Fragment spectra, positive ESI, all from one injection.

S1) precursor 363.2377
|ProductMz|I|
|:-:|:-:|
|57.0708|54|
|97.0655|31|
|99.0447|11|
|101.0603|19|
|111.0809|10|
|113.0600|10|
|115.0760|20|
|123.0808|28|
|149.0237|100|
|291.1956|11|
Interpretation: Low-mass fragments fit 123.0808 C8H11O+, 115.0760 C6H11O2+, 111.0809 C7H11O+, 101.0603 C5H9O2+, 99.0447 C5H7O2+, 97.0655 C6H9O+, 57.0708 C4H9+. RT 529 s.

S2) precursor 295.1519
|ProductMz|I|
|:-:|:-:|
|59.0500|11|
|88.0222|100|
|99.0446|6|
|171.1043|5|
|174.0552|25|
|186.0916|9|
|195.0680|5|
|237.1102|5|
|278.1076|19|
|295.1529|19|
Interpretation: Low-mass fragments fit 99.0446 C5H7O2+, 59.0500 C3H7O+. RT 530 s.

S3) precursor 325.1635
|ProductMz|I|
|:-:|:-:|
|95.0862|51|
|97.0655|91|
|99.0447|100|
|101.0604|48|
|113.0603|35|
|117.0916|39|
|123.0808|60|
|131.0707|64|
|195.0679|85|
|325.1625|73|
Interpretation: Best ion formula, uncertain: C15H26NaO6+. Another ion of the same compound would help confirm this. Estimated probability 0.60. RT 532 s.
Peak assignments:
95.0862 C7H11+
97.0655 C6H9O+
99.0447 C5H7O2+
101.0604 C5H9O2+
113.0603 C6H9O2+
117.0916 C6H13O2+
123.0808 C8H11O+
131.0707 C6H11O3+
325.1625 precursor

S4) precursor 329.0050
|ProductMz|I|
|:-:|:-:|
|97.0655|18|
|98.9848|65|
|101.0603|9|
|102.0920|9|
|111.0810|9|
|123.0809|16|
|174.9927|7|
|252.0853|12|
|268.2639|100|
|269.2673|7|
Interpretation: Low-mass fragments fit 123.0809 C8H11O+, 111.0810 C7H11O+, 102.0920 C5H12NO+, 101.0603 C5H9O2+, 97.0655 C6H9O+. RT 532 s.

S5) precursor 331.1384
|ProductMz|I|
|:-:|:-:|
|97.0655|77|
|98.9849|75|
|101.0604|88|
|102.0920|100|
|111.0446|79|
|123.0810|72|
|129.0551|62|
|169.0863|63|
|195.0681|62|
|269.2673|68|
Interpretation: Mass differences fit C6H10O5 to 169.0863. Low-mass fragments fit 129.0551 C6H9O3+, 123.0810 C8H11O+, 111.0446 C6H7O2+, 102.0920 C5H12NO+, 101.0604 C5H9O2+, 97.0655 C6H9O+. RT 527 s.

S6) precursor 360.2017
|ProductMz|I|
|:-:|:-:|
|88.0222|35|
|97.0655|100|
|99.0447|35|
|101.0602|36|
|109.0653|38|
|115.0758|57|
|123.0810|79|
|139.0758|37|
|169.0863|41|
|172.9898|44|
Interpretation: Best ion formula, uncertain: C17H30NO7+. Estimated probability 0.57. RT 535 s.
Peak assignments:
97.0655 C6H9O+
99.0447 C5H7O2+
101.0602 C5H9O2+
109.0653 C7H9O+
115.0758 C6H11O2+
123.0810 C8H11O+
139.0758 C8H11O2+
169.0863 C9H13O3+

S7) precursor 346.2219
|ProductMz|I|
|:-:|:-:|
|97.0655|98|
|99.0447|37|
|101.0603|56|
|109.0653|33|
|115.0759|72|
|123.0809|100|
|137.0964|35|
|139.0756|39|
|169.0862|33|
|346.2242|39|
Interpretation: Low-mass fragments fit 123.0809 C8H11O+, 115.0759 C6H11O2+, 109.0653 C7H9O+, 101.0603 C5H9O2+, 99.0447 C5H7O2+, 97.0655 C6H9O+. Candidate ion formulas, none certain: C17H32NO6+ (score 0.43, explains 92%). RT 528 s.

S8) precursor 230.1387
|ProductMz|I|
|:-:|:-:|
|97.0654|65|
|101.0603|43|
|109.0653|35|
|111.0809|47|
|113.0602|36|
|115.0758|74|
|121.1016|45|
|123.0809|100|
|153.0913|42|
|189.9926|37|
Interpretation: Best ion formula, uncertain: C11H20NO4+. Estimated probability 0.81. RT 528 s.
Peak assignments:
97.0654 C6H9O+
101.0603 C5H9O2+
109.0653 C7H9O+
111.0809 C7H11O+
113.0602 C6H9O2+
115.0758 C6H11O2+
121.1016 C9H13+
123.0809 C8H11O+
153.0913 C9H13O2+ (loss of C2H7NO2)

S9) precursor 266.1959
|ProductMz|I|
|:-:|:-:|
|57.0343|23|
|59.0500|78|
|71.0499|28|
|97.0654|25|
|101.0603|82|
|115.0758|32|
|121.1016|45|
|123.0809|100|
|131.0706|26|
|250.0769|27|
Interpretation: Low-mass fragments fit 121.1016 C9H13+, 59.0500 C3H7O+, 57.0343 C3H5O+. Candidate ion formulas, none certain: C12H28NO5+ (score 0.42, explains 84%). RT 527 s.

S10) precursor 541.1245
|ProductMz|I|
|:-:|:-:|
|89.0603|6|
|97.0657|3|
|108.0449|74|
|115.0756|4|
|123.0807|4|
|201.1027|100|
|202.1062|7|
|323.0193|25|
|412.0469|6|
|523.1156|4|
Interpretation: Low-mass fragments fit 108.0449 C6H6NO+, 89.0603 C4H9O2+. Candidate ion formulas, none certain: C29H21N2O9+ (score 0.24, explains 90%). RT 532 s.

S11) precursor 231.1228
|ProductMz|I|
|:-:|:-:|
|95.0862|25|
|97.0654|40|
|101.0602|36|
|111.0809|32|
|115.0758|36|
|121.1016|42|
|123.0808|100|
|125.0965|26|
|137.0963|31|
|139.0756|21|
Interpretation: C11H19O5+; most likely C11H18O5 as [M+H]+. No structure assigned. Estimated probability 0.72. RT 538 s.
Peak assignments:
95.0862 C7H11+
97.0654 C6H9O+
101.0602 C5H9O2+
111.0809 C7H11O+
115.0758 C6H11O2+
121.1016 C9H13+
123.0808 C8H11O+
125.0965 C8H13O+
137.0963 C9H13O+ (loss of C2H6O4)
139.0756 C8H11O2+ (loss of C3H8O3)

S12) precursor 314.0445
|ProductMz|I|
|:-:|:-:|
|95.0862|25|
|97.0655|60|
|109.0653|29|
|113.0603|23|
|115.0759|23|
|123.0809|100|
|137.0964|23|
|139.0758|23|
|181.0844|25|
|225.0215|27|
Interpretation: Low-mass fragments fit 123.0809 C8H11O+, 113.0603 C6H9O2+, 109.0653 C7H9O+, 97.0655 C6H9O+, 95.0862 C7H11+. RT 527 s.

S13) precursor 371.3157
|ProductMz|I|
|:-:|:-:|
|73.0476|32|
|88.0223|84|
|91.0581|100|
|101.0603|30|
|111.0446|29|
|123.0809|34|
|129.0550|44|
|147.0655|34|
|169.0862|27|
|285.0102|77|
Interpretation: Best ion formula, uncertain: C22H43O4+. Some main peaks are unassigned, so the spectrum may be mixed. RT 534 s.

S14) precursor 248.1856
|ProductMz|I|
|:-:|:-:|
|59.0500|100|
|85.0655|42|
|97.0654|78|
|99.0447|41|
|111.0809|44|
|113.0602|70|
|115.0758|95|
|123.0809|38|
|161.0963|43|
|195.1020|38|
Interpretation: Best ion formula, uncertain: C12H26NO4+. Estimated probability 0.54. RT 527 s.
Peak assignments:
59.0500 C3H7O+
85.0655 C5H9O+
97.0654 C6H9O+
99.0447 C5H7O2+
111.0809 C7H11O+
113.0602 C6H9O2+
115.0758 C6H11O2+
123.0809 C8H11O+

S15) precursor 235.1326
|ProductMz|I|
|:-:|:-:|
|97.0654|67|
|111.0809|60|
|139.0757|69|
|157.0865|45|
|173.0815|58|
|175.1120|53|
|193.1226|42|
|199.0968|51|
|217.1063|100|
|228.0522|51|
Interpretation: Mass differences fit C2H2O to 193.1226, C2H4O2 to 175.1120, C6H6 to 157.0865. Low-mass fragments fit 157.0865 C8H13O3+, 111.0809 C7H11O+, 97.0654 C6H9O+. RT 527 s.

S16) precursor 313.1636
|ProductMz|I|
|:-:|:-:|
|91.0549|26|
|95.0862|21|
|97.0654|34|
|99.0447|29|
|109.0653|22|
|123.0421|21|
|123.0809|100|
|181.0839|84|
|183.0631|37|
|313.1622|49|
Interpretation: Low-mass fragments fit 123.0809 C8H11O+, 109.0653 C7H9O+, 99.0447 C5H7O2+, 97.0654 C6H9O+, 95.0862 C7H11+, 91.0549 C7H7+. Possible markers: 91.0549 (benzyl or tropylium). RT 538 s.

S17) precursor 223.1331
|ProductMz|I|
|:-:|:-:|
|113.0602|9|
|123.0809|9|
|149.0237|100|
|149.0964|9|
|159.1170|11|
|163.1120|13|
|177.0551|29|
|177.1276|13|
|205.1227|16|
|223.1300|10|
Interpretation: C13H19O3+; most likely C13H18O3 as [M+H]+. No structure assigned. Some main peaks are unassigned, so the spectrum may be mixed. RT 533 s.

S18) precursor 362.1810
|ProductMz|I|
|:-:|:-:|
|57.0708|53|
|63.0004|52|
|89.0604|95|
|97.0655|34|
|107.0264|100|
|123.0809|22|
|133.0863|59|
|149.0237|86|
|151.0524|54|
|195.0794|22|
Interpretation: Low-mass fragments fit 123.0809 C8H11O+, 97.0655 C6H9O+, 89.0604 C4H9O2+, 57.0708 C4H9+. Possible markers: 89.0604 (polyethylene glycol unit). RT 534 s.

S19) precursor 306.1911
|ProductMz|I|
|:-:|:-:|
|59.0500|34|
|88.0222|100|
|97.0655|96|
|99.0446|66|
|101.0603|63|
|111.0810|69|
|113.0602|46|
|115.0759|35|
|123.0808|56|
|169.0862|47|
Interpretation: Best ion formula, uncertain: C14H28NO6+. Estimated probability 0.56. RT 537 s.
Peak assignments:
59.0500 C3H7O+
97.0655 C6H9O+
99.0446 C5H7O2+
101.0603 C5H9O2+
111.0810 C7H11O+
113.0602 C6H9O2+
115.0759 C6H11O2+
123.0808 C8H11O+

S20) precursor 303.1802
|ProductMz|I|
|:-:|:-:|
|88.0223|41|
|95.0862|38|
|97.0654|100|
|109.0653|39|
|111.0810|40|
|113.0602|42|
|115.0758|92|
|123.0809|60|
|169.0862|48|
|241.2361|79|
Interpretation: Best ion formula, uncertain: C15H27O6+. Estimated probability 0.72. RT 534 s.
Peak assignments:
95.0862 C7H11+
97.0654 C6H9O+
109.0653 C7H9O+
111.0810 C7H11O+
113.0602 C6H9O2+
115.0758 C6H11O2+
123.0809 C8H11O+
169.0862 C9H13O3+

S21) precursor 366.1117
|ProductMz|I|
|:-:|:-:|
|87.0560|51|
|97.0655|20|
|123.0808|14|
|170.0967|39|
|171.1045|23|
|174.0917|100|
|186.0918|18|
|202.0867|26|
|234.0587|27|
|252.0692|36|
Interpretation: Reads as calcium adduct ion (CaC12H25N3O5Cl+). Estimated probability 0.50. RT 537 s.

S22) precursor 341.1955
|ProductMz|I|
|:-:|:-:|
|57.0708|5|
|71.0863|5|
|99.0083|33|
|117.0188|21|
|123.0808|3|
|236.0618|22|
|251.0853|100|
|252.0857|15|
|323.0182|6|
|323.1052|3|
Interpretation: Low-mass fragments fit 99.0083 C4H3O3+, 71.0863 C5H11+. RT 532 s.

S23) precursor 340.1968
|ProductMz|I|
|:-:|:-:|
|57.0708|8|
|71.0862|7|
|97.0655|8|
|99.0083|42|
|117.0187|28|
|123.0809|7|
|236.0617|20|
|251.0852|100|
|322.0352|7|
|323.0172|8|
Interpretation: Low-mass fragments fit 123.0809 C8H11O+, 99.0083 C4H3O3+, 97.0655 C6H9O+, 71.0862 C5H11+, 57.0708 C4H9+. RT 537 s.

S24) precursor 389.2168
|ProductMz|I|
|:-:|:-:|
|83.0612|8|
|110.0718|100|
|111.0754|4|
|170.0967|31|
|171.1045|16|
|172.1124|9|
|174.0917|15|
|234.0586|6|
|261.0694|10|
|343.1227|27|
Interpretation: Best ion formula, uncertain: C19H33O8+. Another ion of the same compound would help confirm this. RT 529 s.

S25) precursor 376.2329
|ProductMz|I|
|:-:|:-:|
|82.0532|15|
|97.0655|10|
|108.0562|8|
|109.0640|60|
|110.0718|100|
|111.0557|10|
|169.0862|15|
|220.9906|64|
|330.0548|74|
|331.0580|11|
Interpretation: Low-mass fragments fit 111.0557 C5H7N2O+, 110.0718 C5H8N3+, 108.0562 C5H6N3+, 97.0655 C6H9O+. Possible markers: 110.0718 (histidine immonium). RT 537 s.

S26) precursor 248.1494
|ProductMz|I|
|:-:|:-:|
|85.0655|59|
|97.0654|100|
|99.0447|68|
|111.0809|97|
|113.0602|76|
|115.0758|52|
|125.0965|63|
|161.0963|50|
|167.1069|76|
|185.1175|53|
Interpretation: C11H22NO5+; most likely C11H18O5 as [M+NH4]+. No structure assigned. Estimated probability 0.88. RT 537 s.
Peak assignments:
85.0655 C5H9O+
97.0654 C6H9O+
99.0447 C5H7O2+
111.0809 C7H11O+
113.0602 C6H9O2+
115.0758 C6H11O2+
125.0965 C8H13O+
167.1069 C10H15O2+ (loss of CH7NO3)
185.1175 C10H17O3+ (loss of CH5NO2)

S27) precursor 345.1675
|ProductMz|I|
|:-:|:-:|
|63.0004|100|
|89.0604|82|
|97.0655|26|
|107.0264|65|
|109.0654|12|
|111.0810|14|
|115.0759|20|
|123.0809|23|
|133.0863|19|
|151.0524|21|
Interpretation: Low-mass fragments fit 123.0809 C8H11O+, 115.0759 C6H11O2+, 111.0810 C7H11O+, 109.0654 C7H9O+, 97.0655 C6H9O+, 89.0604 C4H9O2+. Possible markers: 89.0604 (polyethylene glycol unit). Candidate ion formulas, none certain: C13H30O8P+ (score 0.49, explains 93%). RT 536 s.

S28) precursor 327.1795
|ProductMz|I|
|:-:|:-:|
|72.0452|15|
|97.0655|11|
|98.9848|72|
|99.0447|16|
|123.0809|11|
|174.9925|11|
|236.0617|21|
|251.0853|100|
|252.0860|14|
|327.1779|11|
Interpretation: Low-mass fragments fit 123.0809 C8H11O+, 99.0447 C5H7O2+, 97.0655 C6H9O+, 72.0452 C3H6NO+. RT 531 s.

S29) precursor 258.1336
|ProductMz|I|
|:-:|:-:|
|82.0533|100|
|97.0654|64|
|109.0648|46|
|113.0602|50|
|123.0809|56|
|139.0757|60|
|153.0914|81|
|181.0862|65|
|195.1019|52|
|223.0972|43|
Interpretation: Best ion formula, uncertain: C12H20NO5+. Estimated probability 0.54. RT 531 s.
Peak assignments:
97.0654 C6H9O+
109.0648 C7H9O+
113.0602 C6H9O2+
123.0809 C8H11O+
139.0757 C8H11O2+
153.0914 C9H13O2+
181.0862 C10H13O3+ (loss of C2H7NO2)
195.1019 C11H15O3+ (loss of CH5NO2)
223.0972 C12H15O4+ (loss of H2O + NH3)

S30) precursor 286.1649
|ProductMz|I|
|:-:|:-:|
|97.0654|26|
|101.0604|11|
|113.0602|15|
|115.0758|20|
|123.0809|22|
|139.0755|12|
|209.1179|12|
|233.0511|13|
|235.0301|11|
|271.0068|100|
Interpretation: C14H24NO5+; most likely C14H20O5 as [M+NH4]+. No structure assigned. Estimated probability 0.77. RT 531 s.
Peak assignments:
97.0654 C6H9O+
101.0604 C5H9O2+
113.0602 C6H9O2+
115.0758 C6H11O2+
123.0809 C8H11O+
139.0755 C8H11O2+
209.1179 C12H17O3+ (loss of C2H7NO2)

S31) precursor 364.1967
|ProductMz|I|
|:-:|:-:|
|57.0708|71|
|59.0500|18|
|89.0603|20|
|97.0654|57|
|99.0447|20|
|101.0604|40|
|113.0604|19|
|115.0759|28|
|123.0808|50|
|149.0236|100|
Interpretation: C16H30NO8+; most likely C16H26O8 as [M+NH4]+. No structure assigned. Estimated probability 0.80. RT 532 s.
Peak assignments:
57.0708 C4H9+
59.0500 C3H7O+
89.0603 C4H9O2+
97.0654 C6H9O+
99.0447 C5H7O2+
101.0604 C5H9O2+
113.0604 C6H9O2+
115.0759 C6H11O2+
123.0808 C8H11O+
149.0236 C8H5O3+

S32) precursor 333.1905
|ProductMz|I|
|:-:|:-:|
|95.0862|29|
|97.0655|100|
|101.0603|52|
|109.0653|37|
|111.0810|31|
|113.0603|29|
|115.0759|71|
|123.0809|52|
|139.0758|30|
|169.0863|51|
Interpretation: Best ion formula, uncertain: C16H29O7+. Another ion of the same compound would help confirm this. Estimated probability 0.78. RT 529 s.
Peak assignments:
95.0862 C7H11+
97.0655 C6H9O+
101.0603 C5H9O2+
109.0653 C7H9O+
111.0810 C7H11O+
113.0603 C6H9O2+
115.0759 C6H11O2+
123.0809 C8H11O+
139.0758 C8H11O2+
169.0863 C9H13O3+

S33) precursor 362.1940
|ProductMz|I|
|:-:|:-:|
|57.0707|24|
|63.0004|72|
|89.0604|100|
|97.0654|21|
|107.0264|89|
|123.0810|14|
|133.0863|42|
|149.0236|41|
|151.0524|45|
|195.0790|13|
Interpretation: [M+NH4]+ of C14H29ClO7; best candidate, uncertain: OCCOCCOCCOCCOCCOCCOCCCl. Likely class: Organooxygen compounds. This scan alone may not settle the call. Estimated probability 0.53. RT 535 s.
Peak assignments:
57.0707 C4H9+
63.0004 C2H4Cl+
89.0604 C4H9O2+
97.0654 C6H9O+
107.0264 C4H8ClO+
123.0810 C8H11O+
133.0863 C6H13O3+
151.0524 C6H12ClO2+
195.0790 C8H16ClO3+
Chance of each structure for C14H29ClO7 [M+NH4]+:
OCCOCCOCCOCCOCCOCCOCCCl: 0.53
none of these: 0.47

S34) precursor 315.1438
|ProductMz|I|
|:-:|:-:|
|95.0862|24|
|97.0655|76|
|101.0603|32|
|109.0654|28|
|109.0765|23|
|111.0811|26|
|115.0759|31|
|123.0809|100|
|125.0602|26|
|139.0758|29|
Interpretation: Candidate ion formulas, none certain: C15H23O7+ (score 0.80, explains 91%). Top candidate: [M+H]+ of C15H22O7. Assuming C15H23O7+: fragment formulas: 139.0758 C8H11O2+, 125.0602 C7H9O2+, 123.0809 C8H11O+, 115.0759 C6H11O2+, 111.0811 C7H11O+, 109.0654 C7H9O+, 101.0603 C5H9O2+, 97.0655 C6H9O+, 95.0862 C7H11+. RT 535 s.

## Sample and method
Source given for the study: environmental samples
Method: amino acid targeted analysis
Material: fracking fluid
Dataset: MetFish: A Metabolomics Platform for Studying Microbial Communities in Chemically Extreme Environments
